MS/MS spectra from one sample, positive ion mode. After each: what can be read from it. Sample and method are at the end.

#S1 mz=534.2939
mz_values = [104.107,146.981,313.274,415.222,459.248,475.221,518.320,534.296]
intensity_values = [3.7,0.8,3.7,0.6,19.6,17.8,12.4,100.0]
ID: A weak lead: LPC 16:0, C24H50NO7P, [M+K]+. (p = 0.51). Elutes at 94 s.
Assigned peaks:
- 104.107: C5H14NO+
- 313.274: C19H37O3+
- 475.221: C21H41KO7P+ (loss of C3H9N)
- 534.296: C24H50KNO7P+ precursor

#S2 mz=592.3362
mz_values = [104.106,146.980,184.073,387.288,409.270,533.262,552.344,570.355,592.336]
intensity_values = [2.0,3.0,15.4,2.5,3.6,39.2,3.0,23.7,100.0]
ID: A weak lead: LPC 22:5, C30H52NO7P, [M+Na]+. (p = 0.66). Elutes at 92 s.
Assigned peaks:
- 104.106: C5H14NO+
- 146.980: C2H5NaO4P+
- 533.262: C27H43NaO7P+ (loss of C3H9N)
- 592.336: C30H52NNaO7P+ precursor

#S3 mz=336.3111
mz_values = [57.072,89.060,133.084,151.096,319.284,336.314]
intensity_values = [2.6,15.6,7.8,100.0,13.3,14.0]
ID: [M+NH4]+ of C18H38O4; a weak lead is Triethylene Glycol Monododecyl Ether, CCCCCCCCCCCCOCCOCCOCCO or something close to it. (p = 0.70). Elutes at 110 s.
Assigned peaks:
- 151.096: C6H15O4+
- 319.284: C18H39O4+ (loss of NH3)
- 336.314: C18H42NO4+ precursor
Ranked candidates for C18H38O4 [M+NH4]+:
- Triethylene Glycol Monododecyl Ether, CCCCCCCCCCCCOCCOCCOCCO 70%
- 2-[2-[2-(10-methylundecoxy)ethoxy]ethoxy]ethanol, CC(C)CCCCCCCCCOCCOCCOCCO 6%
- 2-[2-[2-(3-methylundecoxy)ethoxy]ethoxy]ethanol, CCCCCCCCC(C)CCOCCOCCOCCO 5%
- 2-[2-[2-(9-methylundecoxy)ethoxy]ethoxy]ethanol, CCC(C)CCCCCCCCOCCOCCOCCO 4%
- 2-[2-[2-(5-methylundecoxy)ethoxy]ethoxy]ethanol, CCCCCCC(C)CCCCOCCOCCOCCO 3%
- something else 12%

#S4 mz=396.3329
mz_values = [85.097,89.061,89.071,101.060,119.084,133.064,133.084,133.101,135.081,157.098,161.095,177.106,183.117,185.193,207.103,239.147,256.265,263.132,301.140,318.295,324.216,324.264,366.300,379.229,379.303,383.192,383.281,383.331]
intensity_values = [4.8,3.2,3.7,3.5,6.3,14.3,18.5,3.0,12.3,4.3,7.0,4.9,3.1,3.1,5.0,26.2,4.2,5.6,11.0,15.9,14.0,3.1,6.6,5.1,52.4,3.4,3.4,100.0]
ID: Best ion formula, uncertain: C20H46NO6+. The call may need more than this one scan. Elutes at 68 s.

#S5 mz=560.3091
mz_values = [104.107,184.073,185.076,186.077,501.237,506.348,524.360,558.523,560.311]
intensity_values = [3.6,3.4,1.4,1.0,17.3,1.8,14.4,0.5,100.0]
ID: Probably LPC 18:1, C26H52NO7P, as [M+K]+. This scan alone may not settle the call. (p = 0.78). Elutes at 109 s.
Assigned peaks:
- 104.107: C5H14NO+
- 501.237: C23H43KO7P+ (loss of C3H9N)
- 560.311: C26H52KNO7P+ precursor

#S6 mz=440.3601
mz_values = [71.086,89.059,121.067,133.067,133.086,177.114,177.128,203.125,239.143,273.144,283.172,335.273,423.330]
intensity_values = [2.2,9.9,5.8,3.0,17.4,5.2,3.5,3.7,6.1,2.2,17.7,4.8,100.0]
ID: [M+NH4]+ of C22H46O7; a weak lead is CCCCCCCCCCOCCOCCOCCOCCOCCOCCO or something close to it. Likely class: Organooxygen compounds. (p = 0.58). Elutes at 73 s.
Assigned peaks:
- 89.059: C4H9O2+
- 133.086: C6H13O3+
- 423.330: C22H47O7+ (loss of NH3)
Ranked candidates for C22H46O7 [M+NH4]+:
- CCCCCCCCCCOCCOCCOCCOCCOCCOCCO 58%
- CC(C)CCCCCCCOCCOCCOCCOCCOCCOCCO 5%
- CCCCCC(CCC)COCCOCCOCCOCCOCCOCCO 3%
- something else 34%

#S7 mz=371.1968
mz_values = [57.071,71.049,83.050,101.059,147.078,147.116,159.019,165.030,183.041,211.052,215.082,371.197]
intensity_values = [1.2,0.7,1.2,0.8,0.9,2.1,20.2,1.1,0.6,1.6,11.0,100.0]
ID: Likely metal adduct ion. (p = 0.51). Elutes at 80 s.

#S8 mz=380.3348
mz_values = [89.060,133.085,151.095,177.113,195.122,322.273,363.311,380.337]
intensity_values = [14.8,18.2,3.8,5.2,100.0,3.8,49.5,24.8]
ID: [M+NH4]+ of C20H42O5; probably 3,6,9,12-Tetraoxatetracosan-1-ol, CCCCCCCCCCCCOCCOCCOCCOCCO or a near isomer. Likely class: Organooxygen compounds. (p = 0.79). Elutes at 108 s.
Assigned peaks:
- 195.122: C8H19O5+
- 363.311: C20H43O5+ (loss of NH3)
- 380.337: C20H46NO5+ precursor
Ranked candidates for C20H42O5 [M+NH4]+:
- 3,6,9,12-Tetraoxatetracosan-1-ol, CCCCCCCCCCCCOCCOCCOCCOCCO 79%
- 2-[2-[2-[2-(3-methylundecoxy)ethoxy]ethoxy]ethoxy]ethanol, CCCCCCCCC(C)CCOCCOCCOCCOCCO 4%
- something else 17%

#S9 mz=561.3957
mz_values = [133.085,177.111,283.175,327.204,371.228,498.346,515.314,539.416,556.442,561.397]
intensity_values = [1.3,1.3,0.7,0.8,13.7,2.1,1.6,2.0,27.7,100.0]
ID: Best ion formula, uncertain: C28H58NaO9+. Elutes at 96 s.

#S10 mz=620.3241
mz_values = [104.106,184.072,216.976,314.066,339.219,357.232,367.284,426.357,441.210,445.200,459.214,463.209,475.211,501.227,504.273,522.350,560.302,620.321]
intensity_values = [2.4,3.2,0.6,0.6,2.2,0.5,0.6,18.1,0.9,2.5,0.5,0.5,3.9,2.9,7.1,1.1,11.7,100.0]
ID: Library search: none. No confident formula. Mass differences fit C2H4O2 to 560.302. Fragments with one fitting formula: 104.106 C5H14NO+. Elutes at 107 s.

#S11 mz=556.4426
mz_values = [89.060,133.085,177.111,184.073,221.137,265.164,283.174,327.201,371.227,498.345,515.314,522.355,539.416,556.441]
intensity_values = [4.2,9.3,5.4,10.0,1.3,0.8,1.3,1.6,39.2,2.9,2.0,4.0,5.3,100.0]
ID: [M+NH4]+ of C28H58O9; a weak lead is Octaethylene glycol monododecyl ether, CCCCCCCCCCCCOCCOCCOCCOCCOCCOCCOCCOCCO or something close to it. (p = 0.61). Elutes at 96 s.
Assigned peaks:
- 89.060: C4H9O2+
- 133.085: C6H13O3+
- 177.111: C8H17O4+
- 184.073: C9H12O4+•
- 327.201: C14H31O8+
- 371.227: C16H35O9+
- 539.416: C28H59O9+ (loss of NH3)
- 556.441: C28H62NO9+ precursor
Ranked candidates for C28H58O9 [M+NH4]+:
- Octaethylene glycol monododecyl ether, CCCCCCCCCCCCOCCOCCOCCOCCOCCOCCOCCOCCO 61%
- CCCCCCCCCCC(C)OCCOCCOCCOCCOCCOCCOCCOCCO (in silico) 4%
- something else 35%

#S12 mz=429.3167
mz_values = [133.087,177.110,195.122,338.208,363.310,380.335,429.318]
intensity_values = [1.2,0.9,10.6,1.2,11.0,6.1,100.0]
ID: [M+Na]+ of C22H46O6; a weak lead is Laureth-5, CCCCCCCCCCCCOCCOCCOCCOCCOCCO or something close to it. Another ion of the same compound would help confirm this. (p = 0.69). Elutes at 108 s.
Assigned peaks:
- 195.122: C8H19O5+
- 363.310: C20H43O5+ (loss of C2H3NaO)
- 429.318: C22H46NaO6+ precursor

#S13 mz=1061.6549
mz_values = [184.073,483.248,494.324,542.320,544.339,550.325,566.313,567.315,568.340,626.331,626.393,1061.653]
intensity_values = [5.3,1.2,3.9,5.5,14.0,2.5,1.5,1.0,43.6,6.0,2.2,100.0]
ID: Composition C52H100N2NaO14P2+; not identified further. Another ion of the same compound would help confirm this. Elutes at 74 s.

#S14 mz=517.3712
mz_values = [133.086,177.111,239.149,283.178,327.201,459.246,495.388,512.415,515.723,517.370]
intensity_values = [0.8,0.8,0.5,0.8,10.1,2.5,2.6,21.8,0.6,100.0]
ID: Composition C26H54NaO8+; not identified further. Another ion of the same compound would help confirm this. Elutes at 99 s.

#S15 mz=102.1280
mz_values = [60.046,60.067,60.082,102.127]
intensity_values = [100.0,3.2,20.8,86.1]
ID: Best ion formula, uncertain: C6H16N+. Elutes at 70 s.

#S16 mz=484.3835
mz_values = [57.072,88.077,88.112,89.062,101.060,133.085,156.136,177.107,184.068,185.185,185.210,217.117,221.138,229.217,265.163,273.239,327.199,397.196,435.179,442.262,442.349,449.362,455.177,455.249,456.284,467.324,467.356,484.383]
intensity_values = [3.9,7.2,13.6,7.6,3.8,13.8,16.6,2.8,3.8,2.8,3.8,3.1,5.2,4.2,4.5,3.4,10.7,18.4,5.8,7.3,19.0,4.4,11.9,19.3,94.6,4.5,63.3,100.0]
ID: Best ion formula, uncertain: C24H54NO8+. This scan alone may not settle the call. Elutes at 71 s.

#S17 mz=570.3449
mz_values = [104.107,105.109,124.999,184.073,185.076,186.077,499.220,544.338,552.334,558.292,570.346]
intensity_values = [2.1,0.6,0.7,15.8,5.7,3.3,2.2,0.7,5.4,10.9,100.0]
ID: Composition C30H51NO7P+; not identified further. The selected precursor is its M+2 isotope peak. Elutes at 73 s.

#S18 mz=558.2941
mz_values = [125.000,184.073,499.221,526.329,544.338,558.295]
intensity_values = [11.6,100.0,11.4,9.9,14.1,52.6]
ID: A weak lead: LPC 18:2, C26H50NO7P, [M+K]+. (p = 0.60). Elutes at 73 s.
Assigned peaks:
- 499.221: C23H41KO7P+ (loss of C3H9N)
- 558.295: C26H50KNO7P+ precursor

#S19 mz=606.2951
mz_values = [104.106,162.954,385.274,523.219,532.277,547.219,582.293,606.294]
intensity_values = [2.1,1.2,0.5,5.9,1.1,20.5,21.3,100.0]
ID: Best ion formula, uncertain: C30H50KNO7P+. Another ion of the same compound would help confirm this. (p = 0.60). Elutes at 72 s.
Assigned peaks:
- 104.106: C5H14NO+
- 162.954: C2H5KO4P+
- 523.219: C25H41KO7P+ (loss of C5H9N)
- 547.219: C27H41KO7P+ (loss of C3H9N)
- 606.294: C30H50KNO7P+ precursor

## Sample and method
Species: Mus musculus
Material: plasma
Time: 10 months
Treatment: maternal Western diet plus BPA
Study: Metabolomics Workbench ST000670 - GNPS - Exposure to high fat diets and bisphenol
